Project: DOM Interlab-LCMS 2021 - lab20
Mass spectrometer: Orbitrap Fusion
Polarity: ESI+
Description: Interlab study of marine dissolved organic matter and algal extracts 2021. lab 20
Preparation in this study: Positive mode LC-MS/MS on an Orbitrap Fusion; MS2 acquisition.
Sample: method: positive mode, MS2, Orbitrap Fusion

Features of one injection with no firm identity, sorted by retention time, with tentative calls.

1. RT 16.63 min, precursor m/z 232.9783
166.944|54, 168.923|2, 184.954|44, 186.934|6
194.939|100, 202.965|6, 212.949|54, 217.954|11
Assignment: Likely inorganic or metal-containing ion.

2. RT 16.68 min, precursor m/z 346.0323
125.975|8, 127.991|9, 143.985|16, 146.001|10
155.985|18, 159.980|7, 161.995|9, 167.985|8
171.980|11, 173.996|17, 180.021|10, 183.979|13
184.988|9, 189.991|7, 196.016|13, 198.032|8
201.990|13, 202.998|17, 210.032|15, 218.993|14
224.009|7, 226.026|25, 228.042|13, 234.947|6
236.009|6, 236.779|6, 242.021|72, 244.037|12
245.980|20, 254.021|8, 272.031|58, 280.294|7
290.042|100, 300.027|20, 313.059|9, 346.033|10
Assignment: Likely iron adduct ion: FeC12H18O8+.

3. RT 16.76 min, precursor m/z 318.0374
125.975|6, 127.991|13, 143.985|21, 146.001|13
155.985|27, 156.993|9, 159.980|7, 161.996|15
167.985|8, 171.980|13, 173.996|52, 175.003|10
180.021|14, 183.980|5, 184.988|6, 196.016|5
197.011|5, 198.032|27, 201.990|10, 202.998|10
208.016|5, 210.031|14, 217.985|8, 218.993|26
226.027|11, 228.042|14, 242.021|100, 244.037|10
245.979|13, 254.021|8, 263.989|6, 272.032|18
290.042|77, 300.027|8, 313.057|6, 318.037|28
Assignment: Likely iron adduct ion: FeC11H18O7+.

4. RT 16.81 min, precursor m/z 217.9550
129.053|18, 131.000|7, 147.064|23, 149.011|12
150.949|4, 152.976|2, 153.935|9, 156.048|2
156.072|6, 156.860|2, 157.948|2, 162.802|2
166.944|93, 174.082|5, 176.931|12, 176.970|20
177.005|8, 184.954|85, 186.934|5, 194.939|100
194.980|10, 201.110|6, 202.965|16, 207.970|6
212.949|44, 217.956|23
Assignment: Likely inorganic or metal-containing ion.

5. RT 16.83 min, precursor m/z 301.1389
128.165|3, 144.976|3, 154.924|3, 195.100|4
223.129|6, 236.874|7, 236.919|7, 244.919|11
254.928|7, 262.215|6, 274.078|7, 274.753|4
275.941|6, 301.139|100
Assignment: Ion formula probably C16H22NaO4+. May be an in-source fragment.

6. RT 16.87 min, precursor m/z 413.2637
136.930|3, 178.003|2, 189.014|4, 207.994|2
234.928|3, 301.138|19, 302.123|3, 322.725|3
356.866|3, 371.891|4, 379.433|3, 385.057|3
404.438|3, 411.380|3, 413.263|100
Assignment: Ion formula probably C24H38NaO4+.

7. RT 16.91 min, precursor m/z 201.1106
128.949|3, 129.053|100 "C6H9O3+ (C4H8O lost)", 131.973|12, 132.958|11
135.944|8, 136.945|3, 137.095|2, 137.963|5
141.957|2, 147.064|61 "C6H11O4+ (C4H6 lost)", 149.983|3, 153.954|7
154.955|2, 155.105|3, 155.973|15, 156.981|3
158.960|3, 159.968|3, 176.969|2, 177.955|12
178.946|2, 183.100|17 "C10H15O3+ (H2O lost)", 190.983|3, 201.110|26 "C10H17O4+ (precursor)"
Assignment: C10H17O4+; most likely C10H16O4 as [M+H]+. No structure assigned.

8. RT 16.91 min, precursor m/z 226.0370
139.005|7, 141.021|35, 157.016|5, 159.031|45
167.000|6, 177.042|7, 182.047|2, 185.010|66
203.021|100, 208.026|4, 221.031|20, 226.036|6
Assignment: Likely calcium adduct ion: CaC8H12NO4+.

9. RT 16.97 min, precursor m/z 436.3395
126.851|4, 136.999|4, 137.955|4, 148.022|9
148.027|10, 148.032|12, 148.038|17, 148.043|11
148.048|8, 148.053|8, 149.022|100 "C8H5O3+", 156.179|4
167.032|21 "C8H7O4+", 229.128|8, 294.958|6, 318.792|7
341.102|8, 352.765|8, 371.061|8
Assignment: C26H46NO4+; most likely C26H42O4 as [M+NH4]+. No structure assigned. Class: Benzene and substituted derivatives. A better scan would help confirm this.
Ranked candidates for C26H42O4 [M+NH4]+: Dinonyl phthalate, CCCCCCCCCOC(=O)c1ccccc1C(=O)OCCCCCCCCC 7% | dinonan-2-yl benzene-1,3-dicarboxylate, CCCCCCCC(C)OC(=O)c1cccc(C(=O)OC(C)CCCCCCC)c1 3% | other 90%
